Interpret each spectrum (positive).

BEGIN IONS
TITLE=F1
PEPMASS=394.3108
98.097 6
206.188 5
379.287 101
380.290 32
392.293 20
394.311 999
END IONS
Peaks explained: 206.188 C14H24N+, 98.097 C6H12N+. Likely formula C27H39NO ([M+H]+, ion C27H40NO+). (p = 0.75). Observed at 5.7 min.
Candidates for C27H39NO [M+H]+, with the chance of each: 15% CN(C)c1ccc(C2=CCC3C4CCC5CC(O)CCC5(C)C4CCC23C)cc1; 85% other

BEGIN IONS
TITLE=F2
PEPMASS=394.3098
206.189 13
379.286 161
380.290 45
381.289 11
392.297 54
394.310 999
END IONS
Likely formula C27H39NO ([M+H]+, ion C27H40NO+). (p = 0.75). Observed at 5.7 min.
Candidates for C27H39NO [M+H]+, with the chance of each: 15% CN(C)c1ccc(C2=CCC3C4CCC5CC(O)CCC5(C)C4CCC23C)cc1; 85% other

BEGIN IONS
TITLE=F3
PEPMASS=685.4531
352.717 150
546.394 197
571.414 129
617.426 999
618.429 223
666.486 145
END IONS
Ranked ion formulas (unconfirmed): C37H65O11+ (score 0.10, explains 75%). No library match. Observed at 9.1 min.

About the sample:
Organism listed for the study: Homo sapiens
Acquired on: maXis
Preparation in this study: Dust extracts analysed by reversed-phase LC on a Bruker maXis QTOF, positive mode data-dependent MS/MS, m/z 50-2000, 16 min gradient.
Title: Mattress Dust
